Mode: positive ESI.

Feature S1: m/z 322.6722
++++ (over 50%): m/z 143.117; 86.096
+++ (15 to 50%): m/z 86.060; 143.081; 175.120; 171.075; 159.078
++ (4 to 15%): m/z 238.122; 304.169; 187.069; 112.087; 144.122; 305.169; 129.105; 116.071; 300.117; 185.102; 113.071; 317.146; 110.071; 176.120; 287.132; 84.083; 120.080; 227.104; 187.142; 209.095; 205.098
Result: Low-mass fragments fit 116.071 C5H10NO2+, 113.071 C5H9N2O+, 112.087 C5H10N3+, 110.071 C5H8N3+, 86.096 C5H12N+, 86.060 C4H8NO+. Commonly read as 86.096 (leucine or isoleucine immonium), though other structures fit. Elutes at 1.5 min.

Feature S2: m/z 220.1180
++++ (over 50%): m/z 120.080 [C8H10N+]
+++ (15 to 50%): m/z 110.071; 103.055 [C8H7+]; 156.076; 132.043; 124.075 [C7H10NO+ (C2H8O4 lost)]; 86.097 [C5H12N+]; 95.050 [C6H7O+]; 98.025; 158.062; 130.066; 175.085
++ (4 to 15%): m/z 137.989; 132.102 [C6H14NO2+ (C3H4O3 lost)]; 90.057; 96.081 [C6H10N+]; 175.122; 116.070 [C5H10NO2+]; 84.080 [C5H10N+]; 132.082; 87.098; 142.085 [C7H12NO2+ (C2H6O3 lost)]; 123.041; 184.099; 188.926; 98.061; 195.095; 112.087
Result: Tentative composition C9H18NO5+. Elutes at 1.4 min.
Candidates for C9H17NO5 [M+H]+, with the chance of each: Hyacinthacine c4, CC1C(O)C(O)C2C(O)C(O)C(CO)N12 (0.10); pantothenic acid, CC(C)(CO)C(O)C(=O)NCCC(=O)O (0.09); Hyacinthacine c2, OCC1CC(O)C2C(O)C(O)C(CO)N12 (0.04); something else (0.77)

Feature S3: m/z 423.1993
++++ (over 50%): m/z 339.155 [C16H23N2O6+ (CH8O4 lost)]
+++ (15 to 50%): m/z 162.056 [C9H8NO2+]; 387.177 [C17H27N2O8+ (2 H2O lost)]; 192.065 [C10H10NO3+]; 351.150; 136.074; 96.044 [C5H6NO+]; 230.137; 130.049 [C5H8NO3+]; 110.072; 146.027; 243.138 [C16H19O2+]; 338.166; 195.148; 102.054; 340.160; 84.045 [C4H6NO+]; 246.100; 86.095; 84.082 [C5H10N+]; 321.141; 143.119 [C7H15N2O+]; 189.063; 132.103 [C6H14NO2+]; 157.093; 271.128 [C12H19N2O5+]; 367.174; 197.132
Result: Ion C17H31N2O10+, likely [M+H]+ of C17H30N2O10; structure open. A better scan would help confirm this. Elutes at 1.5 min.

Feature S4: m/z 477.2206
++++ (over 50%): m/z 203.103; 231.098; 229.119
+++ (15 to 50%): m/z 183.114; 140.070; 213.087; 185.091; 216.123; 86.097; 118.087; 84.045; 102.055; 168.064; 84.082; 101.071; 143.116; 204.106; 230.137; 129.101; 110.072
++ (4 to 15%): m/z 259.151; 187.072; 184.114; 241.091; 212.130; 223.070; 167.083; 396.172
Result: Reads as magnesium adduct ion (MgC15H39N3O10S+). Elutes at 1.5 min.

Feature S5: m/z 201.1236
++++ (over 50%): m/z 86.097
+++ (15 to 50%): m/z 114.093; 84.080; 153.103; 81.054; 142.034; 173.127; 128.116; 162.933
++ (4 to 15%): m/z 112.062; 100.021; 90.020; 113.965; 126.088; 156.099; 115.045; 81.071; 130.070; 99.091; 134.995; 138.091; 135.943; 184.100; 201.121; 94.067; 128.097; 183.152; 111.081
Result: Tentative composition C9H17N2O3+. Elutes at 1.4 min.

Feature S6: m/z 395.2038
++++ (over 50%): m/z 311.159 [C15H23N2O5+ (CH8O4 lost)]; 200.091 [C9H14NO4+]
+++ (15 to 50%): m/z 86.096 [C5H12N+]; 110.069; 295.167 [C15H23N2O4+]; 150.096; 136.074; 156.064; 97.029 [C5H5O2+]; 126.056; 132.102 [C6H14NO2+]; 171.078 [C7H11N2O3+]; 184.061 [C8H10NO4+]; 84.080 [C5H10N+]; 218.103 [C9H16NO5+]; 129.101; 88.038; 227.116 [C11H17NO4+•]; 112.084; 98.059; 140.068; 115.087 [C5H11N2O+]; 136.042; 120.082 [C8H10N+]; 258.139; 341.171 [C16H25N2O6+ (3 H2O lost)]; 124.077; 152.070 [C8H10NO2+]
Result: Ion C16H31N2O9+, likely [M+H]+ of C16H30N2O9; structure open. A better scan would help confirm this. Elutes at 1.4 min.

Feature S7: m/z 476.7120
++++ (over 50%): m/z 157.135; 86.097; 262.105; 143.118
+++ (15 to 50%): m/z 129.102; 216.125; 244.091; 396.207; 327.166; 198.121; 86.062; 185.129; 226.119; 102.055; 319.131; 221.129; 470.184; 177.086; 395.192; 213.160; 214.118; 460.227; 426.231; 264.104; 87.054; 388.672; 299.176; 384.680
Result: Low-mass fragments fit 157.135 C8H17N2O+, 143.118 C7H15N2O+, 102.055 C4H8NO2+, 86.097 C5H12N+. Commonly read as 86.097 (leucine or isoleucine immonium), though other structures fit. Elutes at 1.3 min.

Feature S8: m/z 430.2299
++++ (over 50%): m/z 171.076 [C7H11N2O3+]; 86.097 [C5H12N+]; 152.083 [C7H10N3O+]
+++ (15 to 50%): m/z 147.077 [C5H11N2O3+]; 187.110 [C11H13N3+•]; 129.102 [C6H13N2O+]; 143.082 [C6H11N2O2+]; 311.173 [C14H23N4O4+]; 110.071 [C5H8N3+]; 148.061 [C5H10NO4+]; 130.050 [C5H8NO3+]; 84.044 [C4H6NO+]; 256.163 [C7H22N5O5+]; 273.146 [C12H21N2O5+]; 347.168 [C14H25N3O7+•]; 395.204
++ (4 to 15%): m/z 274.145 [C16H20NO3+]; 317.186 [C16H23N5O2+•]; 260.156; 236.100 [C6H14N5O5+]; 293.164; 218.095 [C16H12N+]; 84.083; 231.104; 153.083; 101.069; 229.159; 173.127
Result: Tentative composition C18H32N5O7+. Elutes at 1.4 min.

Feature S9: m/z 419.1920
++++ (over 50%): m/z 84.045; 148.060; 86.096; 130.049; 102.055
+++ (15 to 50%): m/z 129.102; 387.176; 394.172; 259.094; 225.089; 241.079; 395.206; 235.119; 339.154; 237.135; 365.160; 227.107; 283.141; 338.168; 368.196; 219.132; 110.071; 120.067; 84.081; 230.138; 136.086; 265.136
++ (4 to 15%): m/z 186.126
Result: Neutral losses: 3 H2O to 365.160. Low-mass fragments fit 130.049 C5H8NO3+, 102.055 C4H8NO2+, 86.096 C5H12N+, 84.081 C5H10N+, 84.045 C4H6NO+. Commonly read as 86.096 (leucine or isoleucine immonium), 84.081 (lysine or pipecolate immonium), 84.045 (glutamate or glutamine fragment), though other structures fit. Elutes at 1.5 min.

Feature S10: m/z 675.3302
++++ (over 50%): m/z 675.332 [C27H47N8O12+ (precursor)]
+++ (15 to 50%): m/z 658.300
++ (4 to 15%): m/z 241.129; 269.125; 546.288 [C22H40N7O9+]; 528.280; 129.103 [C6H13N2O+]; 355.191; 619.276; 233.095; 659.302; 201.125 [C9H17N2O3+]
+ (up to 4%): m/z 227.107 [C15H15O2+]; 245.080; 511.256; 112.086 [C5H10N3+]; 189.088; 140.081; 601.275; 500.293 [C19H42N5O10+]; 215.141 [C13H17N3+•]; 316.156; 672.363; 364.194 [C12H26N7O6+]; 270.109; 270.131; 311.137; 298.142
Result: Ion C27H47N8O12+, likely [M+H]+ of C27H46N8O12; structure open. A better scan would help confirm this. Elutes at 1.3 min.
Candidates for C27H46N8O12 [M+H]+, with the chance of each: CC(C)CC(NC(=O)C(CCC(=O)O)NC(=O)C(N)CCCN=C(N)N)C(=O)NC(CCC(=O)O)C(=O)NC(CCC(=O)O)C(=O)O (0.12); CCC(C)C(NC(=O)C(CCC(=O)O)NC(=O)C(N)CCCNC(=N)N)C(=O)NC(CCC(=O)O)C(=O)NC(CCC(=O)O)C(=O)O (in silico) (0.03); something else (0.85)

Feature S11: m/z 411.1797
++++ (over 50%): m/z 327.137 [C15H23N2O4S+ (CH8O4 lost)]; 216.126 [C13H16N2O+•]; 150.091 [C9H12NO+]
+++ (15 to 50%): m/z 86.096 [C5H12N+]; 375.159 [C16H27N2O6S+ (2 H2O lost)]; 357.148 [C16H25N2O5S+ (3 H2O lost)]; 180.102 [C10H14NO2+]; 129.102 [C6H13N2O+]; 217.124 [C14H17O2+]; 84.081 [C5H10N+]; 110.069; 182.119; 328.141; 187.107 [C8H15N2O3+]; 169.134 [C9H17N2O+]; 249.124 [C13H17N2O3+]; 151.091; 276.091 [C11H18NO5S+]; 197.166 [C11H21N2O+]; 295.145; 198.110; 116.071 [C5H10NO2+]; 154.085; 84.044 [C4H6NO+]; 244.127; 141.102 [C7H13N2O+]; 166.085; 155.083
Result: Ion C16H31N2O8S+, likely [M+H]+ of C16H30N2O8S; structure open. A better scan would help confirm this. Elutes at 1.4 min.
Candidates for C16H30N2O8S [M+H]+, with the chance of each: CSCCC(NC(=O)C(NCC(=O)C(O)C(O)C(O)CO)C(C)C)C(=O)O (in silico) (0.08); CSCCC(NC(=O)C(NCC1(O)OCC(O)C(O)C1O)C(C)C)C(=O)O (in silico) (0.03); something else (0.89)

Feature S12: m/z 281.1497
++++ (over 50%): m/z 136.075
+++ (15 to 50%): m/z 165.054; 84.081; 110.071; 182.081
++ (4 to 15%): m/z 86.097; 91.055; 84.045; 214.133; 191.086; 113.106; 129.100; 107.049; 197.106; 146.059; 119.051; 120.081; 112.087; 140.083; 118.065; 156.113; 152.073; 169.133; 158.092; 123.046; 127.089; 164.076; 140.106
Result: Ion C14H21N2O4+, likely [M+H]+ of C14H20N2O4; structure open. Elutes at 1.4 min.

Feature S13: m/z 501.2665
++++ (over 50%): m/z 203.102; 157.133 [C8H17N2O+]; 279.134 [C14H19N2O4+]
+++ (15 to 50%): m/z 283.095; 216.124; 185.128; 86.097 [C5H12N+]; 241.084 [C11H9N6O+]; 299.174 [C15H25NO5+•]; 317.144; 234.137 [C13H18N2O2+•]; 213.088; 309.145 [C15H21N2O5+]
++ (4 to 15%): m/z 283.129 [C13H19N2O5+]; 150.094; 204.109 [C6H14N5O3+]; 225.120 [C6H17N4O5+]; 421.207; 173.090; 187.106; 211.109; 185.094 [C11H11N3+•]; 156.100; 307.133; 187.073 [C8H7N6+]; 143.120; 102.054 [C4H8NO2+]; 171.115
Result: Ion C21H37N6O8+, likely [M+H]+ of C21H36N6O8; structure open. Elutes at 1.5 min.

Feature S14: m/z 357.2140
++++ (over 50%): m/z 129.102 [C6H13N2O+]; 189.087 [C7H13N2O4+]; 86.096 [C5H12N+]; 86.059
+++ (15 to 50%): m/z 240.139; 84.081 [C5H10N+]; 143.118 [C7H15N2O+]; 141.103 [C7H13N2O+]; 244.130 [C10H18N3O4+]; 187.109 [C8H15N2O3+]; 112.085; 183.114 [C9H15N2O2+]; 130.048; 357.213 [C16H29N4O5+ (precursor)]
++ (4 to 15%): m/z 183.149 [C10H19N2O+]; 110.074; 127.086 [C6H11N2O+]; 148.064 [C8H8N2O+•]; 171.079 [C10H9N3+•]; 84.044 [C4H6NO+]; 173.131; 258.153; 136.076 [C8H10NO+]; 272.158; 212.131; 147.080 [C10H11O+]; 157.099; 199.181 [C11H23N2O+]
Result: Tentatively Ile-Pro-Gln, CCC(C)C(N)C(=O)N1CCCC1C(=O)NC(CCC(N)=O)C(=O)O or a related isomer (C16H28N4O5, [M+H]+). A better scan would help confirm this. Elutes at 1.5 min.
Candidates for C16H28N4O5 [M+H]+, with the chance of each: Ile-Pro-Gln, CCC(C)C(N)C(=O)N1CCCC1C(=O)NC(CCC(N)=O)C(=O)O (0.31); Leu-Pro-Gln, CC(C)CC(N)C(=O)N1CCCC1C(=O)NC(CCC(N)=O)C(=O)O (0.16); something else (0.53)

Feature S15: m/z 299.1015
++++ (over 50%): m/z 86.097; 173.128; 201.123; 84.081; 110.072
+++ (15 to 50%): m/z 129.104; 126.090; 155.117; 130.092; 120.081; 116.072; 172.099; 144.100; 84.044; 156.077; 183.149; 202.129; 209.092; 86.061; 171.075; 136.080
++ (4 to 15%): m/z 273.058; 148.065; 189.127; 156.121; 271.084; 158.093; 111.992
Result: Low-mass fragments fit 156.077 C6H10N3O2+, 120.081 C8H10N+, 86.097 C5H12N+, 86.061 C4H8NO+, 84.081 C5H10N+, 84.044 C4H6NO+. Commonly read as 120.081 (phenylalanine immonium), 86.097 (leucine or isoleucine immonium), 84.081 (lysine or pipecolate immonium), though other structures fit. Formula candidates: C11H16ClN6O2+ 0.18. Elutes at 1.4 min.

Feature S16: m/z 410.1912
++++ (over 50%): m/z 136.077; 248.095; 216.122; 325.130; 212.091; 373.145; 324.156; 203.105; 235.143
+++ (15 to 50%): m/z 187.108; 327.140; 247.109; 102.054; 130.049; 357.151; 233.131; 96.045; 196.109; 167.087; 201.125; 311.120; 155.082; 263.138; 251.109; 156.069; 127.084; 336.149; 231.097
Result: Low-mass fragments fit 136.077 C8H10NO+, 130.049 C5H8NO3+, 96.045 C5H6NO+. Commonly read as 136.077 (tyrosine immonium), though other structures fit. Elutes at 1.5 min.

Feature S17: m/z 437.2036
++++ (over 50%): m/z 203.101; 136.076 [C8H10NO+]; 280.119 [C14H18NO5+]
+++ (15 to 50%): m/z 405.168; 204.104; 357.142 [C14H21N4O7+ (C6H8 lost)]; 207.113 [C11H15N2O2+]; 235.107 [C12H15N2O3+]; 84.080 [C5H10N+]; 229.134 [C14H17N2O+]; 354.179 [C17H26N2O6+•]; 257.125 [C10H17N4O4+]; 384.195; 116.070
++ (4 to 15%): m/z 279.132; 214.095 [C9H14N2O4+•]; 138.057; 233.137; 143.119 [C7H15N2O+]; 148.075; 435.162; 281.120; 366.178 [C18H26N2O6+•]; 202.083 [C7H12N3O4+]; 112.085; 152.079; 86.061 [C4H8NO+]; 175.117
Result: Tentative composition C20H29N4O7+. A better scan would help confirm this. Elutes at 1.5 min.

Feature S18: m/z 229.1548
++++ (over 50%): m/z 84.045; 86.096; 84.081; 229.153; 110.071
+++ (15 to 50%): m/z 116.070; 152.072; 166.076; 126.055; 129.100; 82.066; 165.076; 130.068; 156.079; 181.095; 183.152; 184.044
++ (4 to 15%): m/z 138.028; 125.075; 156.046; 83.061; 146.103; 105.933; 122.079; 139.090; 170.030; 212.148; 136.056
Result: Low-mass fragments fit 86.096 C5H12N+, 84.081 C5H10N+, 84.045 C4H6NO+, 83.061 C4H7N2+, 82.066 C5H8N+. Commonly read as 86.096 (leucine or isoleucine immonium), 84.081 (lysine or pipecolate immonium), 84.045 (glutamate or glutamine fragment), though other structures fit. Formula candidates: C11H21N2O3+ 0.49. Elutes at 1.3 min.

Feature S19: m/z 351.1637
++++ (over 50%): m/z 267.134 [C13H19N2O4+ (CH5N2NaO lost)]; 120.081 [C8H10N+]; 221.131
+++ (15 to 50%): m/z 130.050 [C5H8NO3+]; 108.044 [C6H6NO+]; 147.076; 84.044 [C4H6NO+]
++ (4 to 15%): m/z 86.096 [C5H12N+]; 177.100; 156.065 [C7H10NO3+]; 132.103 [C6H14NO2+]; 268.141; 85.039; 84.081 [C5H10N+]; 81.033 [C5H5O+]; 121.083; 297.144 [C14H21N2O5+ (H3N2Na lost)]; 138.055 [C7H8NO2+]; 210.112; 102.053; 154.048 [C5H9NNaO3+]; 140.073; 279.145 [C13H19N4O3+ (CH5NaO2 lost)]; 189.126 [C11H18NaO+]; 143.115; 269.142; 286.149; 110.067
Result: Ion C14H24N4NaO5+, likely [M+Na]+ of C14H24N4O5; structure open. This ion alone may not settle the call. Elutes at 1.5 min.

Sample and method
Species: Bacteroides eggerthii
MS platform: maXis
Preparation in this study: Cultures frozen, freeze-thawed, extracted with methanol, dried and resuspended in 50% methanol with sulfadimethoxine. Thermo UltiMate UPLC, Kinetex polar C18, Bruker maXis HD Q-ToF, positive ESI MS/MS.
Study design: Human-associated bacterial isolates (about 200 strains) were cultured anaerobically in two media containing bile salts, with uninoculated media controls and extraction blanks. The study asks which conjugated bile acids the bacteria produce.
Sample metadata: method: polar C18 reverse phase, positive ESI, maXis Q-ToF; material: bacterial culture; extract: methanol; medium: reinforced clostridial medium with bile salts; strain: Bacteroides eggerthii 1_2_48FAA; time: 72 h anaerobic incubation
Title: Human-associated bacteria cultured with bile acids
